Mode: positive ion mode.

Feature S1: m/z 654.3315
{"ions": [[199.8799, 2], [425.0088, 2], [432.0847, 3], [637.3071, 100, "C33H51O8P2+ loss of NH3"], [654.3295, 11, "C33H54NO8P2+ (precursor)"]]}
Annotation: Tentative composition C33H54NO8P2+. This scan alone may not settle the call. Eluted at 18.9 min.
Chance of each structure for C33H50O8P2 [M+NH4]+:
  34% CC(C)(C)c1ccc(OP2(=O)OCC3(CO2)COP(=O)(Oc2ccc(C(C)(C)C)cc2C(C)(C)C)OC3)c(C(C)(C)C)c1
  66% not listed

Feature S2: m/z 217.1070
{"ions": [[68.9437, 1], [89.0602, 7, "C4H9O2+"], [99.0445, 1], [101.0599, 2], [111.0443, 20, "C6H7O2+"], [129.0549, 8, "C6H9O3+ loss of C4H8O2"], [155.0706, 35, "C8H11O3+ loss of C2H6O2"], [173.0812, 75, "C8H13O4+ loss of C2H4O"], [199.0963, 11, "C10H15O4+ loss of H2O"], [217.1071, 100, "C10H17O5+ (precursor)"]]}
Annotation: Tentatively Lactone G (AA-DEG), O=C1CCCCC(=O)OCCOCCO1 or a related isomer (C10H16O5, [M+H]+). Eluted at 19.1 min.
Chance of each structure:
  32% Lactone G (AA-DEG), O=C1CCCCC(=O)OCCOCCO1 as [M+H]+
  7% bis(2-hydroxyethyl) hexanedioate, O=C(CCCCC(=O)OCCO)OCCO as [M+H-H2O]+
  6% 6-[2-(2-hydroxyethoxy)ethoxy]-6-oxohexanoic acid, O=C(O)CCCCC(=O)OCCOCCO as [M+H-H2O]+
  55% not listed

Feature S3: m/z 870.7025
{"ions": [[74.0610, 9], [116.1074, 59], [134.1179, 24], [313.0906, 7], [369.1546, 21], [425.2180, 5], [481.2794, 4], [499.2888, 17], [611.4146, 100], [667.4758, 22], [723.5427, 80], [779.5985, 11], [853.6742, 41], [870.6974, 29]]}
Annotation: Neutral losses: NH3 to 853.6742. Low-mass fragments fit 134.1179 C6H16NO2+, 116.1074 C6H14NO+. Eluted at 19.2 min.

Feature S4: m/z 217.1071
{"ions": [[83.0863, 2], [89.0603, 7, "C4H9O2+"], [101.0601, 3], [108.0130, 1], [111.0446, 25, "C6H7O2+"], [129.0551, 11, "C6H9O3+ loss of C4H8O2"], [155.0704, 40, "C8H11O3+ loss of C2H6O2"], [173.0810, 78, "C8H13O4+ loss of C2H4O"], [178.8808, 2], [199.0971, 8, "C10H15O4+ loss of H2O"], [217.1073, 100, "C10H17O5+ (precursor)"]]}
Annotation: Tentative composition C10H17O5+. This scan alone may not settle the call. Eluted at 19.3 min.
Chance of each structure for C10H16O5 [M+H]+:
  28% Lactone G (AA-DEG), O=C1CCCCC(=O)OCCOCCO1
  72% not listed

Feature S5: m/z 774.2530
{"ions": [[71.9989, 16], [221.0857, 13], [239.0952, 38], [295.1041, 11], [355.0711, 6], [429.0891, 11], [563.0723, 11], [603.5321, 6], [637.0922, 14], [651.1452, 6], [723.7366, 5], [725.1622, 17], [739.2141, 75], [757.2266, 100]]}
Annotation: Reads as siloxane background ion. This scan alone may not settle the call. Eluted at 18.8 min.

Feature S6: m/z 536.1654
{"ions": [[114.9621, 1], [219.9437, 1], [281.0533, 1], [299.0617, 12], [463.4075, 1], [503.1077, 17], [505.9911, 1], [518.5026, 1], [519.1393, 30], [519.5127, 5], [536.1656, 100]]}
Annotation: Reads as siloxane background ion. This scan alone may not settle the call. Eluted at 19.2 min.

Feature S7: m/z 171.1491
{"ions": [[70.9855, 57], [70.9900, 36], [71.0502, 8, "C4H7O+"], [72.0452, 14, "C3H6NO+ loss of C6H13N"], [83.0863, 7, "C6H11+ loss of C3H8N2O"], [85.0770, 8, "C4H9N2+ loss of C5H10O"], [89.0718, 42, "C3H9N2O+ loss of C6H10"], [100.1127, 15, "C6H14N+ loss of C3H5NO"], [113.1081, 30, "C6H13N2+ loss of C3H6O"], [125.0965, 10, "C8H13O+ loss of CH6N2"], [128.1082, 8, "C7H14NO+ loss of C2H5N"], [135.1170, 8], [154.1346, 11], [171.1498, 100, "C9H19N2O+ (precursor)"]]}
Annotation: Likely formula C9H18N2O ([M+H]+, ion C9H19N2O+). This scan alone may not settle the call. Eluted at 19.2 min.

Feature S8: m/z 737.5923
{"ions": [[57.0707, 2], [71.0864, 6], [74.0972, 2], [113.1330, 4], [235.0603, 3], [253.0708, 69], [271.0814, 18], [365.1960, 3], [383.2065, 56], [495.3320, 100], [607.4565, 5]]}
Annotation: Formula candidates: C42H82NaO8+, score 0.33. Eluted at 19.1 min.

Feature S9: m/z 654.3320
{"ions": [[60.0721, 1], [78.0077, 1], [117.9633, 1], [156.0497, 1], [275.9293, 2], [298.6723, 2], [637.3064, 100, "C33H51O8P2+ loss of NH3"], [654.3347, 11, "C33H54NO8P2+ (precursor)"]]}
Annotation: Tentative composition C33H54NO8P2+. This scan alone may not settle the call. Eluted at 19.1 min.
Chance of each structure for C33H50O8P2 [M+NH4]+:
  33% CC(C)(C)c1ccc(OP2(=O)OCC3(CO2)COP(=O)(Oc2ccc(C(C)(C)C)cc2C(C)(C)C)OC3)c(C(C)(C)C)c1
  67% not listed

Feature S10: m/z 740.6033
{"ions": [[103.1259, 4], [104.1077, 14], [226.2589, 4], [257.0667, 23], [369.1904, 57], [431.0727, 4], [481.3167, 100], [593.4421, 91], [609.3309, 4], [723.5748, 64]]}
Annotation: Neutral losses: NH3 to 723.5748. Low-mass fragments fit 104.1077 C5H14NO+. Eluted at 18.7 min.

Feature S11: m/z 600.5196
{"ions": [[70.9711, 39], [70.9756, 50], [294.0495, 6], [327.2550, 43, "C22H33NO+•"], [355.2845, 40, "C21H39O4+"], [383.3156, 100, "C23H43O4+"], [411.3516, 6], [415.2565, 10], [431.8792, 7], [439.3796, 36, "C27H51O4+"], [451.8086, 7], [495.4431, 34, "C31H59O4+"], [516.1038, 7], [600.5192, 75, "C35H70NO6+ (precursor)"]]}
Annotation: Tentative composition C35H70NO6+. Class: Glycerolipids. This scan alone may not settle the call. Eluted at 19.3 min.

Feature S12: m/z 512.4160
{"ions": [[159.0404, 3], [241.7440, 3], [268.2793, 3], [276.1875, 3], [327.2020, 28, "C14H31O8+"], [448.9065, 4], [495.3903, 13, "C26H55O8+ loss of NH3"], [512.4164, 100, "C26H58NO8+ (precursor)"]]}
Annotation: Tentative composition C26H58NO8+. This scan alone may not settle the call. Eluted at 19.3 min.
Chance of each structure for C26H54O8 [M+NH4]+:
  25% Dodecylheptaglycol, CCCCCCCCCCCCOCCOCCOCCOCCOCCOCCOCCO
  5% CCCCCCOCCOCCOCCOCCOCCOCCOCCOCCCCCC
  70% not listed

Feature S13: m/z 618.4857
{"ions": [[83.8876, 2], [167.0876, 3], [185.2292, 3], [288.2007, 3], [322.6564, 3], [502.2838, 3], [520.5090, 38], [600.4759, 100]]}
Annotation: Formula candidates: C34H69NO6P+, score 0.61. The first would be C34H68NO6P as [M+H]+. If C34H69NO6P+: main product ions: 600.4759 C34H67NO5P+, 520.5090 C34H66NO2+. Eluted at 18.9 min.

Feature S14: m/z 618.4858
{"ions": [[88.0763, 7, "C4H10NO+"], [158.0184, 4], [293.0895, 4], [304.7835, 5], [520.5065, 34], [600.4753, 100, "C34H67NO5P+ loss of H2O"]]}
Annotation: Tentative composition C34H69NO6P+. This scan alone may not settle the call. Eluted at 19.3 min.

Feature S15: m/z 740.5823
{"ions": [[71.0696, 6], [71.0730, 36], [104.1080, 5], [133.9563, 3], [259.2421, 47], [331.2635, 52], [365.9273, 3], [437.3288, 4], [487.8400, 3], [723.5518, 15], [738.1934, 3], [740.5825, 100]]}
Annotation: Neutral losses: NH3 to 723.5518. Formula candidates: C39H83NO9P+, score 0.33. Eluted at 19.3 min.

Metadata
Mass spectrometer: Q Exactive
Run type: standard
Material: lipid standard mix
Data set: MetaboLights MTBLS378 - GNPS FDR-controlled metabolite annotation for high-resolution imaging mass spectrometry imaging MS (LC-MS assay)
